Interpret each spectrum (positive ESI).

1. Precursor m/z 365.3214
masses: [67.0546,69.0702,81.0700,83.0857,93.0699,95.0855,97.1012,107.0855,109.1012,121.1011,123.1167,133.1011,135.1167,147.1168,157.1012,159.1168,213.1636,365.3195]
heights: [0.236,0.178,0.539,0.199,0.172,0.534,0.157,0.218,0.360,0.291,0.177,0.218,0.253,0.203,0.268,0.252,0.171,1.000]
Ion formula probably C27H41+. This ion alone may not settle the call. (p = 0.81). RT 354 s.
Assigned peaks: 67.0546 C5H7+; 69.0702 C5H9+; 81.0700 C6H9+; 83.0857 C6H11+; 93.0699 C7H9+; 95.0855 C7H11+; 97.1012 C7H13+; 107.0855 C8H11+; 109.1012 C8H13+; 147.1168 C11H15+; 157.1012 C12H13+; 159.1168 C12H15+; 213.1636 C16H21+; 365.3195 precursor

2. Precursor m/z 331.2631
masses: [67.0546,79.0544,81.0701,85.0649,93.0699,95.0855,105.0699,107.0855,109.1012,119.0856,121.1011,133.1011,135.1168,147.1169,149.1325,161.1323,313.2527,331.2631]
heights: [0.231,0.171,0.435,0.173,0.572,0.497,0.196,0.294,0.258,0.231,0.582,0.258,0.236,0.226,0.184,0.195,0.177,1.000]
A weak lead: FA 22:4;O, C22H36O3, [M+H-H2O]+. (p = 0.81). RT 337 s.
Assigned peaks: 67.0546 C5H7+; 79.0544 C6H7+; 81.0701 C6H9+; 85.0649 C5H9O+; 93.0699 C7H9+; 95.0855 C7H11+; 105.0699 C8H9+; 107.0855 C8H11+; 109.1012 C8H13+; 119.0856 C9H11+; 147.1169 C11H15+; 149.1325 C11H17+; 161.1323 C12H17+; 313.2527 C22H33O+; 331.2631 precursor

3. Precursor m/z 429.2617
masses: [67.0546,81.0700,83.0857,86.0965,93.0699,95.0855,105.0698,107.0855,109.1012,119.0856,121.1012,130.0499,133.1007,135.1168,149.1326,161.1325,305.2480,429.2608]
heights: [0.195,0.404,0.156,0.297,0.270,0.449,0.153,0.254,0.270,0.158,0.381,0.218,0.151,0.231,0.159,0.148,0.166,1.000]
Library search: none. No confident formula. Low-mass fragments fit 161.1325 C12H17+, 149.1326 C11H17+, 130.0499 C5H8NO3+, 119.0856 C9H11+, 109.1012 C8H13+, 107.0855 C8H11+, 105.0698 C8H9+, 95.0855 C7H11+, 93.0699 C7H9+, 86.0965 C5H12N+, 83.0857 C6H11+, 81.0700 C6H9+, 67.0546 C5H7+. RT 346 s.

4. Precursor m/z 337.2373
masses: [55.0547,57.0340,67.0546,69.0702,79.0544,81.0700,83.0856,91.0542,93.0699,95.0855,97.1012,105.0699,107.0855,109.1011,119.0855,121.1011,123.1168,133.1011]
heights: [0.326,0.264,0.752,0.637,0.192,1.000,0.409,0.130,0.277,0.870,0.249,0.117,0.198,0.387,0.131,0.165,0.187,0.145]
The ion is C20H33O4+. This scan alone may not settle the call. (p = 0.98). RT 354 s.
Assigned peaks: 55.0547 C4H7+; 57.0340 C3H5O+; 67.0546 C5H7+; 69.0702 C5H9+; 79.0544 C6H7+; 81.0700 C6H9+; 83.0856 C6H11+; 91.0542 C7H7+; 93.0699 C7H9+; 95.0855 C7H11+; 97.1012 C7H13+; 105.0699 C8H9+; 107.0855 C8H11+; 109.1011 C8H13+; 119.0855 C9H11+

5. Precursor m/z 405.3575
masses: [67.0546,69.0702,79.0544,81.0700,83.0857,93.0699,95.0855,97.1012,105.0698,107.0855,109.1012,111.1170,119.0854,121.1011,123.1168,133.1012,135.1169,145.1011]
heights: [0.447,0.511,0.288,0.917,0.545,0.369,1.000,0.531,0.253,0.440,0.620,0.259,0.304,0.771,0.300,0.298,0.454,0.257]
Ion formula probably C23H49O5+. This ion alone may not settle the call. (p = 0.71). RT 341 s.
Assigned peaks: 67.0546 C5H7+; 69.0702 C5H9+; 79.0544 C6H7+; 81.0700 C6H9+; 83.0857 C6H11+; 93.0699 C7H9+; 95.0855 C7H11+; 97.1012 C7H13+; 105.0698 C8H9+; 107.0855 C8H11+; 109.1012 C8H13+; 111.1170 C8H15+; 119.0854 C9H11+; 145.1011 C11H13+

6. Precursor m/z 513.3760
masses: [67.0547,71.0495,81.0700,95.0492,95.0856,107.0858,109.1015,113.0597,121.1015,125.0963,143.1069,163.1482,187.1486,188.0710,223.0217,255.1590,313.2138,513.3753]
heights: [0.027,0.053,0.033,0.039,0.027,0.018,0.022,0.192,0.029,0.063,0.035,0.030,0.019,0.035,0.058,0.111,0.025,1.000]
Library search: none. No confident formula. Low-mass fragments fit 163.1482 C12H19+, 143.1069 C8H15O2+, 125.0963 C8H13O+, 113.0597 C6H9O2+, 109.1015 C8H13+, 107.0858 C8H11+, 95.0856 C7H11+, 95.0492 C6H7O+, 81.0700 C6H9+, 71.0495 C4H7O+, 67.0547 C5H7+. RT 352 s.

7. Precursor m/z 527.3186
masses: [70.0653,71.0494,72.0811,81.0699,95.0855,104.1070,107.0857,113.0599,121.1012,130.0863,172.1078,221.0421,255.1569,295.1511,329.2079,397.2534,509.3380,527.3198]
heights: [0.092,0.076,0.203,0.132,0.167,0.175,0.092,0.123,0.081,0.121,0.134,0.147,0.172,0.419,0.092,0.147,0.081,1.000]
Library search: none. Tentative formulas, best first: C24H43N6O7+ (96% of fragment height). Low-mass fragments fit 172.1078 C7H14N3O2+, 130.0863 C6H12NO2+, 113.0599 C6H9O2+, 107.0857 C8H11+, 104.1070 C5H14NO+, 95.0855 C7H11+, 81.0699 C6H9+, 72.0811 C4H10N+, 71.0494 C4H7O+, 70.0653 C4H8N+. RT 339 s.

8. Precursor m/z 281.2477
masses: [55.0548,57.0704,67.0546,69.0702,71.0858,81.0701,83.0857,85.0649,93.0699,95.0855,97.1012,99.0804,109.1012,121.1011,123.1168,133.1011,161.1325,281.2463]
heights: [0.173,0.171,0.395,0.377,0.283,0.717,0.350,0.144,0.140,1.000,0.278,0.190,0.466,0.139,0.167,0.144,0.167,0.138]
A weak lead: FA 18:1;O, C18H34O3, [M+H-H2O]+. (p = 0.56). RT 347 s.
Assigned peaks: 55.0548 C4H7+; 57.0704 C4H9+; 67.0546 C5H7+; 69.0702 C5H9+; 71.0858 C5H11+; 81.0701 C6H9+; 83.0857 C6H11+; 85.0649 C5H9O+; 93.0699 C7H9+; 95.0855 C7H11+; 97.1012 C7H13+; 99.0804 C6H11O+; 109.1012 C8H13+; 281.2463 precursor

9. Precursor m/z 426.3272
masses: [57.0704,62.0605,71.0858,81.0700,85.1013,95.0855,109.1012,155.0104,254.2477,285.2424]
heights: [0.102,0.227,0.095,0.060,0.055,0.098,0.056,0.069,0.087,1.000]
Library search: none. No confident formula. Low-mass fragments fit 109.1012 C8H13+, 95.0855 C7H11+, 85.1013 C6H13+, 81.0700 C6H9+, 71.0858 C5H11+, 62.0605 C2H8NO+, 57.0704 C4H9+. RT 336 s.

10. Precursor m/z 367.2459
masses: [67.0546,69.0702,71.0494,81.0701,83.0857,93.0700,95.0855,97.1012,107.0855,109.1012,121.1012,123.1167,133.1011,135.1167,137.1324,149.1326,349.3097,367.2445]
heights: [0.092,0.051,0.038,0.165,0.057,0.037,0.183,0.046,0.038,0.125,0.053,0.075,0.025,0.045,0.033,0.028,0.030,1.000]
Ion formula probably C19H36NaO5+. (p = 0.54). RT 351 s.
Assigned peaks: 67.0546 C5H7+; 69.0702 C5H9+; 71.0494 C4H7O+; 81.0701 C6H9+; 83.0857 C6H11+; 93.0700 C7H9+; 95.0855 C7H11+; 97.1012 C7H13+; 107.0855 C8H11+; 109.1012 C8H13+; 137.1324 C10H17+; 149.1326 C11H17+; 367.2445 precursor

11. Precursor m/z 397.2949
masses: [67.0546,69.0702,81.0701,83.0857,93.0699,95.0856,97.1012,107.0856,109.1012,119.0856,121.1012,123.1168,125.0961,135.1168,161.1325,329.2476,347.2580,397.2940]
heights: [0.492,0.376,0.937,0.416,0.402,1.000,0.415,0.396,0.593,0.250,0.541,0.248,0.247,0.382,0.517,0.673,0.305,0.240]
Ion formula probably C23H41O5+. RT 348 s.
Assigned peaks: 67.0546 C5H7+; 69.0702 C5H9+; 81.0701 C6H9+; 83.0857 C6H11+; 93.0699 C7H9+; 95.0856 C7H11+; 97.1012 C7H13+; 107.0856 C8H11+; 109.1012 C8H13+; 119.0856 C9H11+; 125.0961 C8H13O+; 161.1325 C12H17+; 329.2476 C22H33O2+; 347.2580 C22H35O3+; 397.2940 precursor

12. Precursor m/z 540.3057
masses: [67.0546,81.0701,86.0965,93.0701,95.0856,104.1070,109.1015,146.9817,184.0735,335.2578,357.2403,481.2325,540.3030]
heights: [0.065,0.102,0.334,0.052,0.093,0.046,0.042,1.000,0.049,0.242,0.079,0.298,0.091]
A weak lead: LPC 18:3, C26H48NO7P, [M+Na]+. (p = 0.64). RT 341 s.
Assigned peaks: 67.0546 C5H7+; 81.0701 C6H9+; 86.0965 C5H12N+; 93.0701 C7H9+; 95.0856 C7H11+; 104.1070 C5H14NO+; 109.1015 C8H13+; 146.9817 C2H5NaO4P+; 335.2578 C21H35O3+; 481.2325 C23H39NaO7P+; 540.3030 precursor

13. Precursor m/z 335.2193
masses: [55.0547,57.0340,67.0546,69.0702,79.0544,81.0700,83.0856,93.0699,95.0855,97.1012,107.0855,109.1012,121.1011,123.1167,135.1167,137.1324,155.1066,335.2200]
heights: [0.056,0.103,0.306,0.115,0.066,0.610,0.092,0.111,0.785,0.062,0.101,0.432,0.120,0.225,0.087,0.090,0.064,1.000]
Likely formula C18H32O4 ([M+Na]+, ion C18H32NaO4+). (p = 0.74). RT 355 s.
Assigned peaks: 55.0547 C4H7+; 57.0340 C3H5O+; 67.0546 C5H7+; 69.0702 C5H9+; 79.0544 C6H7+; 81.0700 C6H9+; 83.0856 C6H11+; 93.0699 C7H9+; 95.0855 C7H11+; 97.1012 C7H13+; 107.0855 C8H11+; 109.1012 C8H13+; 137.1324 C10H17+; 155.1066 C9H15O2+; 335.2200 precursor

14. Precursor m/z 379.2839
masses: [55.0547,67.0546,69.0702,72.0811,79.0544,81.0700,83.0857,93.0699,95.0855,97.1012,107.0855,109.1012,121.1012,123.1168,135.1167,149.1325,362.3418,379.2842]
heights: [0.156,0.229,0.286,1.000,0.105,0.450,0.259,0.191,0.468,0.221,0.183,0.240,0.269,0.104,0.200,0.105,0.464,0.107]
The ion is C23H39O4+. (p = 1.00). RT 350 s.
Assigned peaks: 55.0547 C4H7+; 67.0546 C5H7+; 69.0702 C5H9+; 79.0544 C6H7+; 81.0700 C6H9+; 83.0857 C6H11+; 93.0699 C7H9+; 95.0855 C7H11+; 97.1012 C7H13+; 107.0855 C8H11+; 109.1012 C8H13+; 149.1325 C11H17+; 379.2842 precursor

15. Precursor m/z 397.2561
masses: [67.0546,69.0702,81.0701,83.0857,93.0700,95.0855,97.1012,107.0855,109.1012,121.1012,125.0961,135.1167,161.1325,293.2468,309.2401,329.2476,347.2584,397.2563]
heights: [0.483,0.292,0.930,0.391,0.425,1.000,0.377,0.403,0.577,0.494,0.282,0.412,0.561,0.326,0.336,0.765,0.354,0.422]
Ion formula probably C20H38NaO6+. This ion alone may not settle the call. (p = 0.84). RT 348 s.
Assigned peaks: 67.0546 C5H7+; 69.0702 C5H9+; 81.0701 C6H9+; 83.0857 C6H11+; 93.0700 C7H9+; 95.0855 C7H11+; 97.1012 C7H13+; 107.0855 C8H11+; 109.1012 C8H13+; 125.0961 C8H13O+; 161.1325 C12H17+; 293.2468 C19H33O2+; 309.2401 C17H34NaO3+; 397.2563 precursor

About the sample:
Source given for the study: environmental samples
MS platform: Q Exactive
Preparation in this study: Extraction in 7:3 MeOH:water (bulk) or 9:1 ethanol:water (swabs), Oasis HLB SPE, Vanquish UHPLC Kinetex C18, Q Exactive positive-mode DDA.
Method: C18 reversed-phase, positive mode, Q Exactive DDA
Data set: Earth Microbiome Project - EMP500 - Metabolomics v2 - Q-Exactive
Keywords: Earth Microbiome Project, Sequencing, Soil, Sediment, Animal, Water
